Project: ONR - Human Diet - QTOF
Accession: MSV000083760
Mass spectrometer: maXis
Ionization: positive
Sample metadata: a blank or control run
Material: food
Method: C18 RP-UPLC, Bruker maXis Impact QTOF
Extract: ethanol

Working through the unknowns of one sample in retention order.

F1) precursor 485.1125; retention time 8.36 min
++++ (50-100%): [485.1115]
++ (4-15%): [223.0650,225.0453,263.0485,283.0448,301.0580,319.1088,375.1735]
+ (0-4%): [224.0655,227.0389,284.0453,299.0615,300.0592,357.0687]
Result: Ion formula C23H21F3N2NaO3S+; adduct and structure open. This ion alone may not settle the call. Confidence 0.90.
Peaks: m/z 485.1115 C23H21F3N2NaO3S+ precursor | m/z 300.0592 C18H9F2NNa+ (C5H12FNO3S lost) | m/z 283.0448 C14H7F3N2Na+ | m/z 227.0389 C11H6F2N2Na+ | m/z 224.0655 C10H10F3NNa+

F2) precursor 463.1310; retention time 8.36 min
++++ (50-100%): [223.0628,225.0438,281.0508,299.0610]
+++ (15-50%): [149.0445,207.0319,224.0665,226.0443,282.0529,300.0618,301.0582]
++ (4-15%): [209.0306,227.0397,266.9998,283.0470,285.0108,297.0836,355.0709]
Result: Small ions: 149.0445 C5H9O5+. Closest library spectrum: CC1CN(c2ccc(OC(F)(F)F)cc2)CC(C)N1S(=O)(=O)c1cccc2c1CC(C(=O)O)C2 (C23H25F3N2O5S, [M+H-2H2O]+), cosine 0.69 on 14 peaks; too weak to name it.

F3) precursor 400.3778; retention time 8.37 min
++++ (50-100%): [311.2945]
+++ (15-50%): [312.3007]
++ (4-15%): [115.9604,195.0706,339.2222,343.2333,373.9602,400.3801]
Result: Tentative composition C24H50NO3+. Confidence 0.90.
Peaks: m/z 400.3801 C24H50NO3+ precursor | m/z 311.2945 C20H39O2+ (C4H11NO lost)
Possible structures for C24H50NO3 [M]+ (probability): 2-hydroxyethyl-dimethyl-(2-octadecanoyloxyethyl)azanium, CCCCCCCCCCCCCCCCCC(=O)OCC[N+](C)(C)CCO: 0.42 | not listed: 0.58

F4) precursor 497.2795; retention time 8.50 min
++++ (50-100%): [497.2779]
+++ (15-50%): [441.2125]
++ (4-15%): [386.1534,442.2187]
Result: Ion formula C28H43NaO4P+; adduct and structure open. This ion alone may not settle the call.

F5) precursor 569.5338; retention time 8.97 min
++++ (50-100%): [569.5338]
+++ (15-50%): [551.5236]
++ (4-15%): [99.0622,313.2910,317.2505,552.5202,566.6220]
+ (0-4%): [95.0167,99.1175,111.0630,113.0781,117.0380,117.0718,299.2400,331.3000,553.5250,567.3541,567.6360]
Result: Mass differences fit H2O to 551.5236. Small ions: 99.1175 C7H15+.

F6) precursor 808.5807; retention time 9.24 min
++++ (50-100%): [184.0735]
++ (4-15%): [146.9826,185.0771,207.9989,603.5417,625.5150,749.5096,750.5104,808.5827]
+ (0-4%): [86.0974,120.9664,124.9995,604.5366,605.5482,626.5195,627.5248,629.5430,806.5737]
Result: Tentative composition C46H81NO8P+. The selected precursor is its M+2 isotope peak. Confidence 0.50.

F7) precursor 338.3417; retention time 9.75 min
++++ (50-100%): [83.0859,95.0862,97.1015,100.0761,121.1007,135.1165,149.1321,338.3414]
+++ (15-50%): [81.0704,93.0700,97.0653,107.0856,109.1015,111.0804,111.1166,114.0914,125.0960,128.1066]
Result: C22H44NO+; most likely C22H43NO as [M+H]+. No structure assigned. Class: Fatty Acyls. Confidence 0.96.
Peaks: m/z 338.3414 C22H44NO+ precursor | m/z 149.1321 C11H17+ (C11H27NO lost) | m/z 135.1165 C10H15+ | m/z 128.1066 C7H14NO+ | m/z 125.0960 C8H13O+ | m/z 121.1007 C9H13+ | m/z 114.0914 C6H12NO+ | m/z 111.1166 C8H15+ | m/z 111.0804 C7H11O+ | m/z 109.1015 C8H13+ | m/z 107.0856 C8H11+ | m/z 100.0761 C5H10NO+ | m/z 97.1015 C7H13+ | m/z 97.0653 C6H9O+ | m/z 95.0862 C7H11+ | m/z 93.0700 C7H9+ | m/z 83.0859 C6H11+ | m/z 81.0704 C6H9+

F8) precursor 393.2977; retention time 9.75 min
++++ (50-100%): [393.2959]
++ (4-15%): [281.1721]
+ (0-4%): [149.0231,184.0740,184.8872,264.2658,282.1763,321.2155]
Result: Tentatively Di(2-ethylhexyl) adipate, CCCCC(CC)COC(=O)CCCCC(=O)OCC(CC)CCCC (C22H42O4, [M+Na]+). Class: Fatty Acyls. This scan alone may not settle the call. Confidence 0.60.
Peaks: m/z 393.2959 C22H42NaO4+ precursor | m/z 281.1721 C14H26NaO4+ (C8H16 lost)
Possible structures for C22H42O4 [M+Na]+ (probability): Di(2-ethylhexyl) adipate, CCCCC(CC)COC(=O)CCCCC(=O)OCC(CC)CCCC: 0.60 | Dioctyl adipate, CCCCCCCCOC(=O)CCCCC(=O)OCCCCCCCC: 0.13 | bis(6-methylheptyl) hexanedioate, CC(C)CCCCCOC(=O)CCCCC(=O)OCCCCCC(C)C: 0.03 | not listed: 0.24

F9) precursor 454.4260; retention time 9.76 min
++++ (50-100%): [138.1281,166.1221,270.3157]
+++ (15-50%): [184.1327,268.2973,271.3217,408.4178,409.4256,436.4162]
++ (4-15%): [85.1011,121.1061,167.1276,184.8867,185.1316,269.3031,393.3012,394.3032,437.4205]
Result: Tentatively 10-(octadecylamino)-10-oxodecanoic acid, CCCCCCCCCCCCCCCCCCNC(=O)CCCCCCCCC(=O)O or a related isomer (C28H55NO3, [M+H]+). Class: Fatty Acyls. Confidence 0.69.
Peaks: m/z 436.4162 C28H54NO2+ (H2O lost) | m/z 270.3157 C18H40N+ (C10H16O3 lost) | m/z 185.1316 C14H17+ | m/z 184.1327 C10H18NO2+ | m/z 166.1221 C10H16NO+ | m/z 138.1281 C9H16N+ | m/z 85.1011 C6H13+
Possible structures for C28H55NO3 [M+H]+ (probability): 10-(octadecylamino)-10-oxodecanoic acid, CCCCCCCCCCCCCCCCCCNC(=O)CCCCCCCCC(=O)O: 0.69 | not listed: 0.31

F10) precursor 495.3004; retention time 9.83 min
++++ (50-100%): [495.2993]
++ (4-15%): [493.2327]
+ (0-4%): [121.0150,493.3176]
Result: Ion formula C29H45NaO3P+; adduct and structure open. This ion alone may not settle the call.

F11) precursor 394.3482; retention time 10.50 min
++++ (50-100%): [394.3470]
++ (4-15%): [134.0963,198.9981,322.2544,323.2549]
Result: Tentatively DODPA, CC(C)(C)CC(C)(C)c1ccc(Nc2ccc(C(C)(C)CC(C)(C)C)cc2)cc1 (C28H43N, [M+H]+).

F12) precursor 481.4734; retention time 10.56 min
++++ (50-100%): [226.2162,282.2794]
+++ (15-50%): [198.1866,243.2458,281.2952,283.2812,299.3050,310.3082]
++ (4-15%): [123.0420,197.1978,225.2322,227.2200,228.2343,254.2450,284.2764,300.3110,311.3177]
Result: Candidate ion formulas, none certain: C30H61N2O2+ 0.55. The first would be C30H60N2O2 as [M+H]+. Under C30H61N2O2+: fragments: 299.3050 C18H39N2O+, 282.2794 C18H36NO+, 281.2952 C18H37N2+, 226.2162 C14H28NO+, 225.2322 C14H29N2+.

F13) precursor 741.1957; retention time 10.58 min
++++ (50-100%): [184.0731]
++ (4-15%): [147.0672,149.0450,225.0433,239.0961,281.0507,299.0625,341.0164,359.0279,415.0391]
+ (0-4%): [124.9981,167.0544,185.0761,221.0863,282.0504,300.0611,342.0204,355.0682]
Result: Likely siloxane background ion. This scan alone may not settle the call. Confidence 0.93.

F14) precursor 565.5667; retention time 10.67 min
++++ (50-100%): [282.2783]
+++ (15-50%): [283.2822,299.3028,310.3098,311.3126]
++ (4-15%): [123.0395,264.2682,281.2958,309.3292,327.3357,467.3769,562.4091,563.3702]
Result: Tentative composition C36H73N2O2+. The call may need more than this one scan. Confidence 0.83.
Peaks: m/z 327.3357 C20H43N2O+ | m/z 310.3098 C20H40NO+ | m/z 282.2783 C18H36NO+ | m/z 281.2958 C18H37N2+ | m/z 264.2682 C18H34N+
Possible structures for C36H72N2O2 [M+H]+ (probability): N-[2-(hexadecanoylamino)ethyl]octadecanamide, CCCCCCCCCCCCCCCCCC(=O)NCCNC(=O)CCCCCCCCCCCCCCC: 0.11 | CCCCCCCCCCCCCCCC(=O)NCCN(CC)C(=O)CCCCCCCCCCCCCCC (in silico): 0.05 | not listed: 0.84

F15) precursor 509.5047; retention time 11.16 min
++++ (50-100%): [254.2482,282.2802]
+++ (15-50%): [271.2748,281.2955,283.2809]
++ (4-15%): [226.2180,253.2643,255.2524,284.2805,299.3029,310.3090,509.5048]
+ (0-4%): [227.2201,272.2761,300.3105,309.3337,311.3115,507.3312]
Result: Tentatively N-[2-(tetradecanoylamino)ethyl]hexadecanamide, CCCCCCCCCCCCCCCC(=O)NCCNC(=O)CCCCCCCCCCCCC or a related isomer (C32H64N2O2, [M+H]+). Class: Fatty Acyls. Confidence 0.50.
Peaks: m/z 509.5048 C32H65N2O2+ precursor | m/z 282.2802 C18H36NO+ | m/z 281.2955 C18H37N2+ | m/z 271.2748 C16H35N2O+ | m/z 254.2482 C16H32NO+ | m/z 253.2643 C16H33N2+
Possible structures for C32H64N2O2 [M+H]+ (probability): N-[2-(tetradecanoylamino)ethyl]hexadecanamide, CCCCCCCCCCCCCCCC(=O)NCCNC(=O)CCCCCCCCCCCCC: 0.50 | not listed: 0.50

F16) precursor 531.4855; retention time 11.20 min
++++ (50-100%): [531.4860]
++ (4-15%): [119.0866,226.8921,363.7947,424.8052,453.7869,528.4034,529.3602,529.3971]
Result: Ion formula C32H64N2NaO2+; adduct and structure open. This ion alone may not settle the call.

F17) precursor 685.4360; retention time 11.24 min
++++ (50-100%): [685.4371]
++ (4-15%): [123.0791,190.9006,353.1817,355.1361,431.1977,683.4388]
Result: Ion formula C42H63NaO4P+; adduct and structure open. This ion alone may not settle the call.

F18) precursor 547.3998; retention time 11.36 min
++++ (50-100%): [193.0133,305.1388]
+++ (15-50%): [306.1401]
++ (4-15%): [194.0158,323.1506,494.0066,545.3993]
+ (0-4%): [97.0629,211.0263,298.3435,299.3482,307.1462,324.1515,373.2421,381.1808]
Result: C33H55O6+; most likely C33H54O6 as [M+H]+. No structure assigned. Class: Benzene and substituted derivatives. Confidence 0.99.
Peaks: m/z 305.1388 C17H21O5+ | m/z 193.0133 C9H5O5+
Possible structures for C33H54O6 [M+H]+ (probability): Tris(2-ethylhexyl)trimellitate, CCCCC(CC)COC(=O)c1ccc(C(=O)OCC(CC)CCCC)c(C(=O)OCC(CC)CCCC)c1: 0.27 | trioctyl benzene-1,2,4-tricarboxylate, CCCCCCCCOC(=O)c1ccc(C(=O)OCCCCCCCC)c(C(=O)OCCCCCCCC)c1: 0.19 | tris(6-methylheptyl) benzene-1,2,4-tricarboxylate, CC(C)CCCCCOC(=O)c1ccc(C(=O)OCCCCCC(C)C)c(C(=O)OCCCCCC(C)C)c1: 0.05 | trioctan-2-yl benzene-1,2,4-tricarboxylate, CCCCCCC(C)OC(=O)c1ccc(C(=O)OC(C)CCCCCC)c(C(=O)OC(C)CCCCCC)c1: 0.04 | not listed: 0.45

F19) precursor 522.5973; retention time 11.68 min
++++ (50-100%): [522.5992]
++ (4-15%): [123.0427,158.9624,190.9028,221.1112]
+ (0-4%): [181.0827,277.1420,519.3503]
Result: Tentative composition C36H76N+.

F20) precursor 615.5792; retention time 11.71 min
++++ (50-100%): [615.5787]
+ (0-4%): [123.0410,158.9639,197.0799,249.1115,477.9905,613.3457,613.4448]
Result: Ion formula C38H76N2NaO2+; adduct and structure open. This ion alone may not settle the call.

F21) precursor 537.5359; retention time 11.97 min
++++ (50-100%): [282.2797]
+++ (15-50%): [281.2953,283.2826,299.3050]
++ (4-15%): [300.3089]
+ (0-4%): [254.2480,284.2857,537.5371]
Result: Tentatively N-[2-(hexadecanoylamino)ethyl]hexadecanamide, CCCCCCCCCCCCCCCC(=O)NCCNC(=O)CCCCCCCCCCCCCCC or a related isomer (C34H68N2O2, [M+H]+). Class: Fatty Acyls. Confidence 0.68.
Peaks: m/z 537.5371 C34H69N2O2+ precursor | m/z 299.3050 C18H39N2O+ | m/z 282.2797 C18H36NO+ | m/z 281.2953 C18H37N2+
Possible structures for C34H68N2O2 [M+H]+ (probability): N-[2-(hexadecanoylamino)ethyl]hexadecanamide, CCCCCCCCCCCCCCCC(=O)NCCNC(=O)CCCCCCCCCCCCCCC: 0.68 | not listed: 0.32

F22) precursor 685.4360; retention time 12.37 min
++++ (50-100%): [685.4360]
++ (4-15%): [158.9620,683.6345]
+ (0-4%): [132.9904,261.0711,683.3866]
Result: Likely siloxane background ion. This scan alone may not settle the call. Confidence 0.93.

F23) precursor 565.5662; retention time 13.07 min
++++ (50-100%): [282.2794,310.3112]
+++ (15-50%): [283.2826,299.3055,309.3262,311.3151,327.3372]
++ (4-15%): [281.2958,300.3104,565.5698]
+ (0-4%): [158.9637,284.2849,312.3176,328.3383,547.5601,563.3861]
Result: Tentatively N-[2-(hexadecanoylamino)ethyl]octadecanamide, CCCCCCCCCCCCCCCCCC(=O)NCCNC(=O)CCCCCCCCCCCCCCC or a related isomer (C36H72N2O2, [M+H]+). Class: Fatty Acyls. Confidence 0.52.
Peaks: m/z 565.5698 C36H73N2O2+ precursor | m/z 327.3372 C20H43N2O+ | m/z 310.3112 C20H40NO+ | m/z 309.3262 C20H41N2+ | m/z 299.3055 C18H39N2O+ | m/z 282.2794 C18H36NO+ | m/z 281.2958 C18H37N2+
Possible structures for C36H72N2O2 [M+H]+ (probability): N-[2-(hexadecanoylamino)ethyl]octadecanamide, CCCCCCCCCCCCCCCCCC(=O)NCCNC(=O)CCCCCCCCCCCCCCC: 0.43 | not listed: 0.57

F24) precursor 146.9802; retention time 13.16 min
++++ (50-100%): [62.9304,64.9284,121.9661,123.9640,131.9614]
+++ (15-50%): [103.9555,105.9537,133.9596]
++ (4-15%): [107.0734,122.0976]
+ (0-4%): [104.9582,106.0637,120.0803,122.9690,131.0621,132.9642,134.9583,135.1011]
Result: Likely inorganic or metal-containing ion. Confidence 0.80.

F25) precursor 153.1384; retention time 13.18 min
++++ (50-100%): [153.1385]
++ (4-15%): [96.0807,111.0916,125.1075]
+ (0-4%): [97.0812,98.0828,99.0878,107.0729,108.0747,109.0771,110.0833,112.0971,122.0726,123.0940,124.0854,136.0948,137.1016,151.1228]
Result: Ion formula C9H17N2+; adduct and structure open. Class: Azepanes. This scan alone may not settle the call. Confidence 0.98.
Peaks: m/z 153.1385 C9H17N2+ precursor | m/z 125.1075 C7H13N2+ (C2H4 lost) | m/z 111.0916 C6H11N2+ (C3H6 lost) | m/z 96.0807 C6H10N+ (C3H7N lost)
